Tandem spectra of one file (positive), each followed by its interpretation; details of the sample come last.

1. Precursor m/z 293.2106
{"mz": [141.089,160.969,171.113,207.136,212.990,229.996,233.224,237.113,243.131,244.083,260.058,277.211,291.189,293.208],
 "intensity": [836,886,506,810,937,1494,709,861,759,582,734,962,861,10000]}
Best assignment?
Tentative composition C16H30NaO3+. This ion alone may not settle the call. RT = 4.4 min

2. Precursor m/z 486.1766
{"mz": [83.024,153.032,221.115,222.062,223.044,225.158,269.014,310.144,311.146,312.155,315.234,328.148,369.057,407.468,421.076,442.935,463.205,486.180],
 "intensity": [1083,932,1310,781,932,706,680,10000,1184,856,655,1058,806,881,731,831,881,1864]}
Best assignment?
C23H29NNaO9+; most likely C23H29NO9 as [M+Na]+. No structure assigned. Likely class: Organooxygen compounds. This ion alone may not settle the call. RT = 3.0 min.
Peak formulas, by exact mass: 222.062 C7H12NO7+; 312.155 C17H23NNaO3+; 369.057 C17H14NaO8+

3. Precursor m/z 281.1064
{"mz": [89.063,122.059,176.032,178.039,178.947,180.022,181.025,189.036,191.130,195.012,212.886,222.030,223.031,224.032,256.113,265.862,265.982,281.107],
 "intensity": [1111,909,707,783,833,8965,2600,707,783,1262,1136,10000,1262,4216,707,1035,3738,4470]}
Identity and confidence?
Tentative composition C14H18ClN2O2+. RT = 2.5 min.
Peak formulas, by exact mass: 122.059 C7H8NO+; 180.022 C9H7ClNO+; 222.030 C11H9ClNO2+

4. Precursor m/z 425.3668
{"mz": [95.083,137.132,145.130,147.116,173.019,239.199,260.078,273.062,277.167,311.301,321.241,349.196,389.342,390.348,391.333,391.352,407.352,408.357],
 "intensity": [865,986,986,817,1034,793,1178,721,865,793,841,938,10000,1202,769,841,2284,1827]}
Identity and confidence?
C26H49O4+; most likely C26H48O4 as [M+H]+. No structure assigned. This scan alone may not settle the call. RT = 5.0 min.
Peak formulas, by exact mass: 137.132 C10H17+; 147.116 C11H15+; 239.199 C15H27O2+; 389.342 C26H45O2+; 407.352 C26H47O3+

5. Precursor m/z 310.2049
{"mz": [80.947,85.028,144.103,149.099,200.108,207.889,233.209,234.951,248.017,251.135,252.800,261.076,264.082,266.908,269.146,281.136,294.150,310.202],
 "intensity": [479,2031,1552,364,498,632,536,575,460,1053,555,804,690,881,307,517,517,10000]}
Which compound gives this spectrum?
Tentative composition C17H28NO4+. This scan alone may not settle the call. RT = 3.1 min

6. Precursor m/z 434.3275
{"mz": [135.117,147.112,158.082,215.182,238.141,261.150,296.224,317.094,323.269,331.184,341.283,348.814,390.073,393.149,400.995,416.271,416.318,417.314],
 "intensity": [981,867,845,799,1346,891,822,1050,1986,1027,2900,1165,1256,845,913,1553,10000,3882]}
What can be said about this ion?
Likely Glycolithocholic acid, CC(CCC(=O)NCC(=O)O)C1CCC2C3CCC4CC(O)CCC4(C)C3CCC12C or a close isomer (C26H43NO4, [M+H]+). Some main peaks are unassigned, so the spectrum may be mixed. RT = 4.2 min

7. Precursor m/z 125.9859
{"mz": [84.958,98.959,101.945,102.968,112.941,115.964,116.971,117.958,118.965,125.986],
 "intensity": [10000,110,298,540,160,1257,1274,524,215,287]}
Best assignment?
Likely inorganic or metal-containing ion. RT = 7.5 min

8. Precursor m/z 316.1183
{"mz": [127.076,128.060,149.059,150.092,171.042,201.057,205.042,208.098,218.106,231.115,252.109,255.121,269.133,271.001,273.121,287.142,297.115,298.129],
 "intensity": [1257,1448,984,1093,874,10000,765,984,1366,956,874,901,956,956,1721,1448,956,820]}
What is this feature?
Tentative composition C17H18NO5+. This scan alone may not settle the call. RT = 3.5 min.
Peak formulas, by exact mass: 127.076 C7H11O2+; 149.059 C9H9O2+; 150.092 C9H12NO+; 171.042 C11H7O2+; 208.098 C11H14NO3+

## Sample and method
Source: Homo sapiens
Instrument: maXis
Preparation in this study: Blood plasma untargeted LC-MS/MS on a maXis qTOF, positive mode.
Sample: clinical group: after antibiotics; time: 240 min after dosing; method: LC-MS/MS positive mode maXis; treatment: probe drugs (omeprazole, dextromethorphan, caffeine, midazolam); material: blood plasma
Data set: INN - Drug Metabolism Blood
Tags: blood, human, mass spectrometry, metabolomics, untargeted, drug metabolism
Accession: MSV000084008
